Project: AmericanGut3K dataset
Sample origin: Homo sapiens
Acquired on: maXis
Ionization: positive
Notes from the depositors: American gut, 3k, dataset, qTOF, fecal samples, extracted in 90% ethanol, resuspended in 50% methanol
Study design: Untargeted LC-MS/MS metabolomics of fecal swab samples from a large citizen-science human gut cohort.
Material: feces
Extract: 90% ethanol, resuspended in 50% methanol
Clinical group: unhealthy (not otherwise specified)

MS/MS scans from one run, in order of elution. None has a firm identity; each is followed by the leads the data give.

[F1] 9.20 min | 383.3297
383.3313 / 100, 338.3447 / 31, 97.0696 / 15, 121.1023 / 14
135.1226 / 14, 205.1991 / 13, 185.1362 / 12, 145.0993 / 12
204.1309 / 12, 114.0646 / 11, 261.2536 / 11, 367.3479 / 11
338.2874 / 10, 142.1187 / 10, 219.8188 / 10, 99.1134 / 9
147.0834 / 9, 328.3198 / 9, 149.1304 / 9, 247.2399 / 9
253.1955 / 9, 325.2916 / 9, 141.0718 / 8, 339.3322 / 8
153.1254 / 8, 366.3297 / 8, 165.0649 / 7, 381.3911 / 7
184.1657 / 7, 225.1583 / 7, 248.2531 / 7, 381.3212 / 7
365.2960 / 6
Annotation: Ion formula probably C27H43O+. A better scan would help confirm this.

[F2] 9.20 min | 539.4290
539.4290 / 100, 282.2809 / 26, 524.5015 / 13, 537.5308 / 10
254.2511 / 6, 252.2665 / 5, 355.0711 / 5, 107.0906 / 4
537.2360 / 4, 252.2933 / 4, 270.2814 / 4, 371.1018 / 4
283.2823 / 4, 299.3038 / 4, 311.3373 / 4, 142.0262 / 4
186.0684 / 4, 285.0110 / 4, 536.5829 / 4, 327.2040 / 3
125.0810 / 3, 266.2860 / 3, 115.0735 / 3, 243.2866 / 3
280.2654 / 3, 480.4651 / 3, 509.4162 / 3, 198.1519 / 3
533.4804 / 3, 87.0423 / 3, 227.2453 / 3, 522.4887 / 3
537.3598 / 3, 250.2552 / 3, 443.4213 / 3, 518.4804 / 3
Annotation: Ion formula probably C30H60NaO6+. This ion alone may not settle the call.

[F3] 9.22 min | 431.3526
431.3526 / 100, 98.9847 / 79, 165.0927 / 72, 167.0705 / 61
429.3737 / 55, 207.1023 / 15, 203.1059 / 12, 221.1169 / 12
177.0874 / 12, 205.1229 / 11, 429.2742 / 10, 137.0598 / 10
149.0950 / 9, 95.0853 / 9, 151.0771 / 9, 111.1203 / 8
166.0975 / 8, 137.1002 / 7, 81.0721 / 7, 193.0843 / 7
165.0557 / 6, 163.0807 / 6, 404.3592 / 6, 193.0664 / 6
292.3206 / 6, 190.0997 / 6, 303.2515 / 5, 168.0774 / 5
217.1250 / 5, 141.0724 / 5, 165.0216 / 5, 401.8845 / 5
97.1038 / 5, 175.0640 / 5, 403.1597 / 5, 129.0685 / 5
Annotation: Ion formula probably C28H47O3+. A better scan would help confirm this.

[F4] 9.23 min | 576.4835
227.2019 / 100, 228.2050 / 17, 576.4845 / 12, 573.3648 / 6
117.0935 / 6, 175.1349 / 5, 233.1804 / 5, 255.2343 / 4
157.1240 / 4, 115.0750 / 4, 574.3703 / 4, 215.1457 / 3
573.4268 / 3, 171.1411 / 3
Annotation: Ion formula probably C32H66NO7+. A better scan would help confirm this.

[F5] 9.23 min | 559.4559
227.2015 / 100 = C14H27O2+, 228.2048 / 20, 199.1706 / 12, 124.0875 / 11
255.2330 / 6 = C16H31O2+, 256.2388 / 4, 556.5261 / 4
Annotation: Ion formula probably C32H63O7+. A better scan would help confirm this. (p = 0.85).
Chance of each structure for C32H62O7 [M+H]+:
  18% CCCCCCCCCCCC(=O)OCCOCCOCCOCCOC(=O)CCCCCCCCCCC
  82% none of these

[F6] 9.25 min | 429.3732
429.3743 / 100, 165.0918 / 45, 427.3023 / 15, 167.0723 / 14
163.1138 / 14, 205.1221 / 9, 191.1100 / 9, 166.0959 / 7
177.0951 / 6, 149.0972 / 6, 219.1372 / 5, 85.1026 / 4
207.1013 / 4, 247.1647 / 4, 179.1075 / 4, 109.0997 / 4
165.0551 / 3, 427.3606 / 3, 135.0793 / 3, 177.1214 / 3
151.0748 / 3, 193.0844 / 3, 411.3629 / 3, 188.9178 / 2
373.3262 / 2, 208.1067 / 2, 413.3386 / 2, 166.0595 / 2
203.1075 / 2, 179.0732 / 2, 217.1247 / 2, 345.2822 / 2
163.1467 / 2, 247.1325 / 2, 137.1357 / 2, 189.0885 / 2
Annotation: The ion is C29H49O2+. A better scan would help confirm this.

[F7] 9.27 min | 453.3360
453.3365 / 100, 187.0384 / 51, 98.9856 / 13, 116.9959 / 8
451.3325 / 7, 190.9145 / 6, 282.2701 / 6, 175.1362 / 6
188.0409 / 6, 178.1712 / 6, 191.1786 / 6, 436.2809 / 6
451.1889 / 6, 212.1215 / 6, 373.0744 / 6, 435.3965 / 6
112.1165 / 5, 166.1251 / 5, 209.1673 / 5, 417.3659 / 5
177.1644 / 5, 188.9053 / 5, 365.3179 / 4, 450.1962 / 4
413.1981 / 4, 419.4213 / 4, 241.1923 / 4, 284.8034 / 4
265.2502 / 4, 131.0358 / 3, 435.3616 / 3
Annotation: Ion formula probably C30H45O3+.

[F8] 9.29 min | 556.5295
556.5292 / 100 = C34H70NO4+ precursor, 538.5192 / 57 = C34H68NO3+ (loss of H2O), 539.5263 / 23, 270.2772 / 22 = C17H36NO+
252.2704 / 19, 520.5076 / 14 = C34H66NO2+ (loss of 2 H2O), 554.4240 / 8, 124.0868 / 7
227.2017 / 6, 521.5090 / 5, 268.2658 / 5, 135.1207 / 5
288.2951 / 3, 251.2308 / 3, 271.2820 / 3, 286.2798 / 3
540.5220 / 2, 125.0932 / 2, 265.2681 / 2, 312.2878 / 2 = C19H38NO2+
522.5258 / 2, 496.4799 / 2, 254.2885 / 2, 264.2720 / 2
254.2651 / 2, 554.5151 / 2, 87.0433 / 2, 327.2168 / 2
110.1071 / 2, 538.4579 / 2, 553.8679 / 2, 537.4894 / 2
253.2713 / 2
Annotation: Likely formula C34H69NO4 ([M+H]+, ion C34H70NO4+). A better scan would help confirm this. (p = 0.90)

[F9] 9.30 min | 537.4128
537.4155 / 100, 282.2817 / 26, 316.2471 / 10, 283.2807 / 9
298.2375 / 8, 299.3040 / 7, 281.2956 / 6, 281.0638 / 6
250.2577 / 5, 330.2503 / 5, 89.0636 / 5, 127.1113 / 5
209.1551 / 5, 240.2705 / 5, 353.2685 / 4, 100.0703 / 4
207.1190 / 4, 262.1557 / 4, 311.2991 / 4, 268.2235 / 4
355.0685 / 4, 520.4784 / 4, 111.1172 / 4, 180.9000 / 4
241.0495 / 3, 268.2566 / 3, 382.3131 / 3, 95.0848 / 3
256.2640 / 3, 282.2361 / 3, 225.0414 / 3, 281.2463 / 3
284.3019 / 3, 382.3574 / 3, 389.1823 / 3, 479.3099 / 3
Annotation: Fragments with one fitting formula: 111.1172 C8H15+, 95.0848 C7H11+.

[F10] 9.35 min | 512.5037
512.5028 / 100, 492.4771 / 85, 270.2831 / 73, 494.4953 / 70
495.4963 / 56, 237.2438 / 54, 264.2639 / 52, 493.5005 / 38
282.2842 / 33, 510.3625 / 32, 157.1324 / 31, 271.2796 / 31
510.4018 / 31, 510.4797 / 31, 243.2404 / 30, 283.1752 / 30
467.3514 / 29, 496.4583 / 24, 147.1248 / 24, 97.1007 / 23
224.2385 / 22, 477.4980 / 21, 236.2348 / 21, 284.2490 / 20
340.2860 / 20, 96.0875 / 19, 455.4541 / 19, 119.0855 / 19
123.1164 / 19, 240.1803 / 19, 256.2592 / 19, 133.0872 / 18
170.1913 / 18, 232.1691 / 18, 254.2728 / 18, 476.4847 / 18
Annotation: The ion is C32H66NO3+. Some main peaks are unassigned, so the spectrum may be mixed.

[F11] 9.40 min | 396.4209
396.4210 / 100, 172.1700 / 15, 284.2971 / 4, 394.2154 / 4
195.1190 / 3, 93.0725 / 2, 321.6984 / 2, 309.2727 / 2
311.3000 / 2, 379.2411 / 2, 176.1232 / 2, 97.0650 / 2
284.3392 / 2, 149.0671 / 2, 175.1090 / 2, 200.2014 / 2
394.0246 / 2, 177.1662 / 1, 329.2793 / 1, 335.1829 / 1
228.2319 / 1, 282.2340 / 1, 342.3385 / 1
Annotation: The ion is C26H54NO+. A better scan would help confirm this.

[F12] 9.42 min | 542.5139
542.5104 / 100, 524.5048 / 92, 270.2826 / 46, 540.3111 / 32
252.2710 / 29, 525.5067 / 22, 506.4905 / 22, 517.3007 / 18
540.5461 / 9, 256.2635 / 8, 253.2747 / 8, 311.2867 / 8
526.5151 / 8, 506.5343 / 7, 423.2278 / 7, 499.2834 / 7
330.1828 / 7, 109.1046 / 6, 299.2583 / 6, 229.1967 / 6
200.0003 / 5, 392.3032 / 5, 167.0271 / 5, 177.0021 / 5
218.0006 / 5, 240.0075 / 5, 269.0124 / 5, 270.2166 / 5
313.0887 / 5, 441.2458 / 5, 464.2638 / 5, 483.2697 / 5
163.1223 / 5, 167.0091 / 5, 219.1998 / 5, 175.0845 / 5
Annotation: Likely formula C33H67NO4 ([M+H]+, ion C33H68NO4+).

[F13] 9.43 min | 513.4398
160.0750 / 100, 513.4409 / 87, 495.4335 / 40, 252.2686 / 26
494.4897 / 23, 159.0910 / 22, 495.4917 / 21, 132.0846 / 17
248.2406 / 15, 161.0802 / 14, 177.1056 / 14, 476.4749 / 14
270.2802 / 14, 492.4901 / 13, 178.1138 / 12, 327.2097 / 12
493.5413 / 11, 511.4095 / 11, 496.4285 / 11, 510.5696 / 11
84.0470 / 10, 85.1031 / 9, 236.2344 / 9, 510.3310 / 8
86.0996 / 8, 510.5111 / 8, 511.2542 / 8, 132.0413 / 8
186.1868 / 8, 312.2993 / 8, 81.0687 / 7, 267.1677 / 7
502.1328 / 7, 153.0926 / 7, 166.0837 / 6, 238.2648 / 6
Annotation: Likely N-[2-(5-hydroxy-1H-indol-3-yl)ethyl]tricosanamide, CCCCCCCCCCCCCCCCCCCCCCC(=O)NCCc1c[nH]c2ccc(O)cc12 or a close isomer (C33H56N2O2, [M+H]+).

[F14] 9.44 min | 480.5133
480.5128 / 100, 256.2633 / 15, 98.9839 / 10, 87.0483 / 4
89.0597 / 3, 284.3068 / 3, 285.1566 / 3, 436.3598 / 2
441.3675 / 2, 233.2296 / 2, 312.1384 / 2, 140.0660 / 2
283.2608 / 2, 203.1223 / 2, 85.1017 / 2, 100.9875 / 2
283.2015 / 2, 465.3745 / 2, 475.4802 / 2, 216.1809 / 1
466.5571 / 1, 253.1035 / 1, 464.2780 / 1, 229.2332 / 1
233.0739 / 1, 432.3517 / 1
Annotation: Ion formula probably C32H66NO+.

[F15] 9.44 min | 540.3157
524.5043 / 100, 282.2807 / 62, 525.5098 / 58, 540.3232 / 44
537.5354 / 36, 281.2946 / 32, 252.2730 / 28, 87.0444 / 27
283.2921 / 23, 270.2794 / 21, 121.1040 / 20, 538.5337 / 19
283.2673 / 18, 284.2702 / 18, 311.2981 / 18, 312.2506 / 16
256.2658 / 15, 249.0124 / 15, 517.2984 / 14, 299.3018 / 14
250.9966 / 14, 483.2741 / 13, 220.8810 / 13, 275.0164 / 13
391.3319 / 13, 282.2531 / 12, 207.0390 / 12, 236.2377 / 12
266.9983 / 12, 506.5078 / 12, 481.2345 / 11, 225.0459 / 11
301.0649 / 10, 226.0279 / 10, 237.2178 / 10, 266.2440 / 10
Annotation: Ion formula probably C24H42N7O7+. The call may need more than this one scan.

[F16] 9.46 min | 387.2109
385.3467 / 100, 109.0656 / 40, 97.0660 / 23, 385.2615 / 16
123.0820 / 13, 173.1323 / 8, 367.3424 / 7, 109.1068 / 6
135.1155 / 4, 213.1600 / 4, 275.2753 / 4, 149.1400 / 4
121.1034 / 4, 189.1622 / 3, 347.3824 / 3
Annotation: Ion formula probably C22H31N2O2S+. A better scan would help confirm this.
